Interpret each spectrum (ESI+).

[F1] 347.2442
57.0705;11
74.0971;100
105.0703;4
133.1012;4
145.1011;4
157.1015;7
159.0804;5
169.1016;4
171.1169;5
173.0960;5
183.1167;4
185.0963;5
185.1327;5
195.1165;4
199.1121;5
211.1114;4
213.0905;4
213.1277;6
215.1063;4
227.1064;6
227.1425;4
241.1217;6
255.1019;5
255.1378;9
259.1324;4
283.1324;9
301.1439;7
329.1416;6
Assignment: Fragments with one fitting formula: 157.1015 C12H13+, 74.0971 C4H12N+. Tentative formulas, best first: C19H31N4O2+ (score 0.16, explains 58%). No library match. Elutes at 292 s.

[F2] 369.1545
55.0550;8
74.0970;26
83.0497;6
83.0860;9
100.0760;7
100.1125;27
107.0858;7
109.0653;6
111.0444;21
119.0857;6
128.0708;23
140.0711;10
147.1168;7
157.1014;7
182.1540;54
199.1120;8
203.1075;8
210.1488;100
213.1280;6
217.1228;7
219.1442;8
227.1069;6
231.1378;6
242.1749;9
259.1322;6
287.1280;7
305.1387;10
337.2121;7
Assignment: Best ion formula, uncertain: C18H25O8+. This scan alone may not settle the call. Some main peaks are unassigned, so the spectrum may be mixed. Elutes at 285 s.

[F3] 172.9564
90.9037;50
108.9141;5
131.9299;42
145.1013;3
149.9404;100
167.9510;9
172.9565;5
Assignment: Reads as inorganic or metal-containing ion. Elutes at 299 s.

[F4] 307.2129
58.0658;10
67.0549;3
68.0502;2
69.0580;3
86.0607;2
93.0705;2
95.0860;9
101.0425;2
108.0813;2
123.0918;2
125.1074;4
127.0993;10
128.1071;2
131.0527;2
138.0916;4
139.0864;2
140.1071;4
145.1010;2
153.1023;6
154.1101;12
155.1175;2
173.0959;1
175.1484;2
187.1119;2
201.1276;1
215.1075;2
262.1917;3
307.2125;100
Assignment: The ion at 154.1101 would be the monomer if this is a proton-bound dimer. Precursor loses CH3NO to 262.1917. Fragments with one fitting formula: 153.1023 C8H13N2O+, 140.1071 C8H14NO+, 138.0916 C8H12NO+, 128.1071 C7H14NO+, 125.1074 C7H13N2+, 123.0918 C7H11N2+, 108.0813 C7H10N+, 95.0860 C7H11+, 93.0705 C7H9+, 86.0607 C4H8NO+. Formula: undetermined. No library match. Elutes at 304 s.

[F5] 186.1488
55.0550;9 C4H7+
55.9351;4
56.0503;5 C3H6N+
67.0549;51 C5H7+
69.0340;4 C4H5O+
69.0705;15 C5H9+
70.0659;6 C4H8N+
71.0498;64 C4H7O+
79.0548;7 C6H7+
81.0705;8 C6H9+
83.0859;3 C6H11+
86.0605;4 C4H8NO+
91.0547;22 C7H7+
93.0704;25 C7H9+
94.0655;3 C6H8N+
95.0495;4 C6H7O+
95.0860;76 C7H11+
100.0761;7 C5H10NO+
109.1015;67 C8H13+
112.1124;6 C7H14N+
119.0858;37 C9H11+
124.1119;4 C8H14N+
134.0966;22 C9H12N+
136.1121;12 C9H14N+
137.0962;62 C9H13O+
154.1228;22 C9H16NO+
181.9509;4
186.1490;100 C10H20NO2+ precursor
Assignment: Likely formula C10H19NO2 ([M+H]+, ion C10H20NO2+). Elutes at 301 s.

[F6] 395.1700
74.0971;100
83.0497;16 C5H7O+
107.0855;16 C8H11+
109.0651;16 C7H9O+
157.1013;19 C12H13+
159.0804;15 C11H11O+
161.0963;16 C11H13O+
171.1171;16 C13H15+
173.0969;16 C12H13O+
187.1125;17 C13H15O+
199.1111;16
201.1270;15 C14H17O+
213.1276;16 C15H17O+
227.1069;15 C15H15O2+
229.1228;23 C15H17O2+
243.1026;15 C15H15O3+
243.1375;17
253.1224;18 C17H17O2+
257.1169;19 C16H17O3+
267.1360;15
271.1327;20 C17H19O3+
285.1488;20 C18H21O3+
289.1446;17 C17H21O4+
313.1432;25
331.1536;26
349.1672;16
359.1508;16 C20H23O6+
377.1585;26
Assignment: Likely formula C20H26O8 ([M+H]+, ion C20H27O8+). Elutes at 304 s.

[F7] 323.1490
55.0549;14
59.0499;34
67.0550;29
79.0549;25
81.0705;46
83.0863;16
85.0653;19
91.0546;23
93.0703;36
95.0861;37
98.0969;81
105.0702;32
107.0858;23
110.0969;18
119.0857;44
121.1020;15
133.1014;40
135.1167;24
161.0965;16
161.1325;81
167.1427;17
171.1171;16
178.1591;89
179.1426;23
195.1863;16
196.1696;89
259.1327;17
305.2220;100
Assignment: Precursor loses CH2O2 + H2O to 259.1327, C6H10O5 to 161.0965. Fragments with one fitting formula: 171.1171 C13H15+, 161.1325 C12H17+, 135.1167 C10H15+, 133.1014 C10H13+, 119.0857 C9H11+, 110.0969 C7H12N+, 107.0858 C8H11+, 105.0702 C8H9+, 98.0969 C6H12N+, 95.0861 C7H11+, 93.0703 C7H9+, 91.0546 C7H7+, 85.0653 C5H9O+, 81.0705 C6H9+, 79.0549 C6H7+. Often a marker: 91.0546 (benzyl or tropylium); isomers are possible. Formula: undetermined. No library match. Elutes at 283 s.

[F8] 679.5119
55.0550;5 C4H7+
83.0861;8 C6H11+
100.1125;72 C6H14N+
111.0444;5 C6H7O2+
127.0865;3 C6H11N2O+
128.0708;9 C6H10NO2+
139.0867;8 C7H11N2O+
140.0709;5 C7H10NO2+
182.1541;26 C11H20NO+
209.1649;56 C12H21N2O+
210.1489;62 C12H20NO2+
226.1914;10 C12H24N3O+
227.1754;6 C12H23N2O2+
228.1596;7 C12H22NO3+
309.2534;4
326.2799;13
336.2282;14 C18H30N3O3+
337.2119;3
343.3066;4 C18H39N4O2+
435.3326;8
436.3175;4 C24H42N3O4+
452.3588;8
453.3440;4 C24H45N4O4+
552.4473;5
562.3973;2
661.5014;27 C36H65N6O5+
679.5116;100 C36H67N6O6+ precursor
Assignment: Tentatively O=C1CCCCC(=O)NCCCCCCNC(=O)CCCCC(=O)NCCCCCCNC(=O)CCCCC(=O)NCCCCCCN1 or a related isomer (C36H66N6O6, [M+H]+). Elutes at 298 s.
Ranked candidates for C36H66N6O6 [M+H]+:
O=C1CCCCC(=O)NCCCCCCNC(=O)CCCCC(=O)NCCCCCCNC(=O)CCCCC(=O)NCCCCCCN1 (0.35)
not listed (0.65)

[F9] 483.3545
57.0706;10 C4H9+
74.0971;74 C4H12N+
75.1001;10
81.0702;12 C6H9+
97.0656;7 C6H9O+
98.0969;60 C6H12N+
100.1126;22 C6H14N+
111.0443;14 C6H7O2+
121.0647;5 C8H9O+
128.0704;17 C6H10NO2+
135.0804;6 C9H11O+
140.0704;8 C7H10NO2+
149.0605;6 C9H9O2+
173.0959;6 C12H13O+
175.1108;5
182.1538;30 C11H20NO+
191.1049;5
208.1332;9 C12H18NO2+
209.1656;12 C12H21N2O+
210.1488;100 C12H20NO2+
227.1751;18 C12H23N2O2+
228.1592;9 C12H22NO3+
240.1585;7
244.2013;6
303.3210;6
336.2265;9
337.2108;27
354.2386;22 C18H32N3O4+
Assignment: Likely formula C25H46N4O5 ([M+H]+, ion C25H47N4O5+). Elutes at 288 s.

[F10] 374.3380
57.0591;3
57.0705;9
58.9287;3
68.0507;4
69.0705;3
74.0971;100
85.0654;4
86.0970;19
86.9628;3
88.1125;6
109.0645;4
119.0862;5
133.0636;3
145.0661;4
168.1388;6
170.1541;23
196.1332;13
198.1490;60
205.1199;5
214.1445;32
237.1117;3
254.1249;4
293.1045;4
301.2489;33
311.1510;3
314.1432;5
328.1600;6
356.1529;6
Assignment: Fragments with one fitting formula: 170.1541 C10H20NO+, 168.1388 C10H18NO+, 119.0862 C9H11+, 88.1125 C5H14N+, 86.0970 C5H12N+, 74.0971 C4H12N+, 57.0705 C4H9+. Often a marker: 86.0970 (leucine or isoleucine immonium); isomers are possible. Tentative formulas, best first: C20H44N3O3+ (score 0.27, explains 68%). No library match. Elutes at 295 s.

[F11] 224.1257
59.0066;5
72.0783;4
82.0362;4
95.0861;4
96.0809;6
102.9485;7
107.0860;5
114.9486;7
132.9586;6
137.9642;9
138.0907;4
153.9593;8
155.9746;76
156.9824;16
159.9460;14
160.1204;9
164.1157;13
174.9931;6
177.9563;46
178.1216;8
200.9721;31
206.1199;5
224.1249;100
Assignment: The ion is C10H19NNaO3+. This ion alone may not settle the call. Some main peaks are unassigned, so the spectrum may be mixed. Elutes at 289 s.

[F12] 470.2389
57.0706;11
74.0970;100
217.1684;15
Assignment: Fragments with one fitting formula: 74.0970 C4H12N+. Tentative formulas, best first: C23H36NO9+ (score 0.43, explains 53%). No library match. Elutes at 289 s.

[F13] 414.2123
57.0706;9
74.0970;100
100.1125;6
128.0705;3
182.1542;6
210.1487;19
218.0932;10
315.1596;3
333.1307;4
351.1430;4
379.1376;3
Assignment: Fragments with one fitting formula: 100.1125 C6H14N+, 74.0970 C4H12N+. Formula: undetermined. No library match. Elutes at 288 s.

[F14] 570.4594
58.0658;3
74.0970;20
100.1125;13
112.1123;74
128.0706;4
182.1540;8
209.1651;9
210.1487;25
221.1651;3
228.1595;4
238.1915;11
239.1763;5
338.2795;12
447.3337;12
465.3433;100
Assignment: Fragments with one fitting formula: 112.1123 C7H14N+, 100.1125 C6H14N+, 74.0970 C4H12N+. Formula: undetermined. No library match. Elutes at 293 s.

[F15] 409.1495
74.0971;100
95.0859;17 C7H11+
107.0860;20 C8H11+
109.0651;19 C7H9O+
133.1011;17 C10H13+
135.0805;16 C9H11O+
159.0811;20 C11H11O+
171.1168;20 C13H15+
173.0957;22 C12H13O+
185.0958;18 C13H13O+
187.1121;19 C13H15O+
189.0911;19 C12H13O2+
199.1117;20 C14H15O+
201.0912;18 C13H13O2+
211.1119;17 C15H15O+
213.0917;17 C14H13O2+
215.1078;17 C14H15O2+
217.9759;47
227.1073;17 C15H15O2+
229.1222;20 C15H17O2+
255.1368;19
257.1165;17
285.1117;18
299.1273;17
317.1382;18 C18H21O5+
327.1218;19
345.1321;23
363.1437;21 C19H23O7+
Assignment: Likely formula C20H24O9 ([M+H]+, ion C20H25O9+). Elutes at 290 s.
Ranked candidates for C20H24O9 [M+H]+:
Eurycomanone, C=C1C(O)C2(O)OCC34C(CC5C(C)=CC(=O)C(O)C5(C)C23)OC(=O)C(O)C14O (0.20)
CC1=CC(=O)C(O)C2(C)C1CC1OC(=O)C(O)C3(O)C(C)C4(O)C(=O)OCC13C42 (0.11)
CC1C(=O)OC2C(O)C34C5CC(C(C)(C)C)C36CC(=O)OC6OC4(C(=O)O5)C12O (0.07)
CC1C(=O)OC2CC34C5OC(=O)C3(OC3OC(=O)C(O)C34C(C(C)(C)C)C5O)C21 (0.04)
not listed (0.58)

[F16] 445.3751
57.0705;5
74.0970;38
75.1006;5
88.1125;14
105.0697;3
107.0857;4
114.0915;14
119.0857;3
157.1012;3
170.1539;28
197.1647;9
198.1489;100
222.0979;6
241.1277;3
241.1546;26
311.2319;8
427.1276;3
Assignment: Fragments with one fitting formula: 170.1539 C10H20NO+, 114.0915 C6H12NO+, 88.1125 C5H14N+, 74.0970 C4H12N+. Formula: undetermined. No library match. Elutes at 309 s.

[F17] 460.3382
57.0706;5 C4H9+
74.0971;54 C4H12N+
83.0858;4
100.1126;23 C6H14N+
111.0445;10 C6H7O2+
128.0707;11 C6H10NO2+
140.0707;4 C7H10NO2+
182.1540;24 C11H20NO+
210.1490;100 C12H20NO2+
227.1752;7 C12H23N2O2+
228.1595;18 C12H22NO3+
242.1749;16 C13H24NO3+
245.1863;3
259.2013;5 C13H27N2O3+
337.2127;21
355.2229;8
369.2380;23
387.2494;12 C19H35N2O6+
Assignment: Likely formula C23H42N2O6 ([M+NH4]+, ion C23H46N3O6+). Elutes at 285 s.

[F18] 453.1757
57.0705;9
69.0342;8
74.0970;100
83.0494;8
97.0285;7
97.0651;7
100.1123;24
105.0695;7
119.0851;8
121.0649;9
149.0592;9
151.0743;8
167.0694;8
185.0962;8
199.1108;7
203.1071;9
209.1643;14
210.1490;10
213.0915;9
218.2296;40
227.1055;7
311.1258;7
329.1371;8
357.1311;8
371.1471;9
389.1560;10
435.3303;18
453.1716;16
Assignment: Fragments with one fitting formula: 121.0649 C8H9O+, 100.1123 C6H14N+, 97.0651 C6H9O+, 97.0285 C5H5O2+, 83.0494 C5H7O+, 74.0970 C4H12N+, 57.0705 C4H9+. Formula: undetermined. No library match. Elutes at 300 s.

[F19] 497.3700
57.0704;12 C4H9+
74.0971;100 C4H12N+
75.1005;11
83.0497;7 C5H7O+
100.1123;19 C6H14N+
107.0859;7 C8H11+
109.0650;7 C7H9O+
111.0442;7 C6H7O2+
112.1125;64 C7H14N+
119.0855;7 C9H11+
121.0652;6 C8H9O+
123.0804;7 C8H11O+
137.0592;8 C8H9O2+
139.0744;7
182.1532;8
199.1111;7
209.1642;6
210.1497;29 C12H20NO2+
217.8395;22
217.8668;24
271.0974;8 C16H15O4+
275.0916;7
303.3140;10
303.3482;7
338.2771;9
444.9853;6
447.3336;10 C25H43N4O3+
465.3437;59 C25H45N4O4+
Assignment: Best ion formula, uncertain: C26H49N4O5+. This scan alone may not settle the call. Elutes at 295 s.

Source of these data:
Source given for the study: environmental samples
Instrument: Q Exactive
Method: LC-MS/MS positive mode, Q Exactive
Setting: shipboard incubation experiment
Material: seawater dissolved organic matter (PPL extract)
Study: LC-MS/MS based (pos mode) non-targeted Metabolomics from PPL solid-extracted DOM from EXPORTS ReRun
